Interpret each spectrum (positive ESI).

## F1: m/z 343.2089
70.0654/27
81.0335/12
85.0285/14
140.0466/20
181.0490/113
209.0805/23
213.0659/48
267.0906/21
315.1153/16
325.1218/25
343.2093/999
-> Small ions: 85.0285 C4H5O2+, 81.0335 C5H5O+, 70.0654 C4H8N+. Possible markers: 70.0654 (proline immonium). Formula: undetermined. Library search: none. Elutes at 137 s.

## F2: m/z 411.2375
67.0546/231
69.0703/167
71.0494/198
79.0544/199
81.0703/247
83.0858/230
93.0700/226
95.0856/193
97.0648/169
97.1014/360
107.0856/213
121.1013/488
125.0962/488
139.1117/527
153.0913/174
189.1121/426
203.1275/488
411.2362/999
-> Tentative composition C22H35O7+. A better scan would help confirm this. Elutes at 251 s.
Possible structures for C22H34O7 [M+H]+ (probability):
- CC1(C)OCC2OC3CC4OC5CCCC(=O)OC5(C)CC4(C)OC3CCC2O1: 0.06
- Botcinin K, CCCCCC=CC(=O)OC1C(C)C2OC(=O)C(C)C(O)C2(C)OC1(C)C(C)=O: 0.05
- not listed: 0.89
Peak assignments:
- 411.2362 precursor
- 203.1275 C10H19O4+
- 189.1121 C9H17O4+
- 153.0913 C9H13O2+
- 139.1117 C9H15O+
- 125.0962 C8H13O+
- 121.1013 C9H13+
- 107.0856 C8H11+
- 97.1014 C7H13+
- 97.0648 C6H9O+
- 95.0856 C7H11+
- 93.0700 C7H9+
- 83.0858 C6H11+
- 81.0703 C6H9+
- 79.0544 C6H7+
- 71.0494 C4H7O+
- 69.0703 C5H9+
- 67.0546 C5H7+

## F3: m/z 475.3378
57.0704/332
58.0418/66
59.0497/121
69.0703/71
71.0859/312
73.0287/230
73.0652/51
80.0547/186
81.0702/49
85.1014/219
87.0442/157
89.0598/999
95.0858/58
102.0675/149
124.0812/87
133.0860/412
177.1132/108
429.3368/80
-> Small ions: 133.0860 C6H13O3+, 95.0858 C7H11+, 89.0598 C4H9O2+, 87.0442 C4H7O2+, 85.1014 C6H13+, 73.0652 C4H9O+, 73.0287 C3H5O2+, 71.0859 C5H11+, 69.0703 C5H9+, 59.0497 C3H7O+, 57.0704 C4H9+. Possible markers: 133.0860 (polyethylene glycol unit), 89.0598 (polyethylene glycol unit). Tentative formulas, best first: C24H47N2O7+ (77% of fragment height). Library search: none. Elutes at 349 s.

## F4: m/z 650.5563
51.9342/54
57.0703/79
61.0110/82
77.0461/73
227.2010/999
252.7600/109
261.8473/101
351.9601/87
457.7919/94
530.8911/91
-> Small ions: 57.0703 C4H9+. Tentative formulas, best first: C36H76NO8+ (35% of fragment height). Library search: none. Elutes at 466 s.

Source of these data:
Organism or sample type: Homo sapiens
Instrument: Q Exactive
Extract: methanol-water (4:1)
Treatment: bacteriophage therapy with antibiotics
Time: day 7
Clinical group: Staphylococcus aureus device infection
Method: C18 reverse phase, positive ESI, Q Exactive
Material: saliva swab
Data set: Bacteriophage
Keywords: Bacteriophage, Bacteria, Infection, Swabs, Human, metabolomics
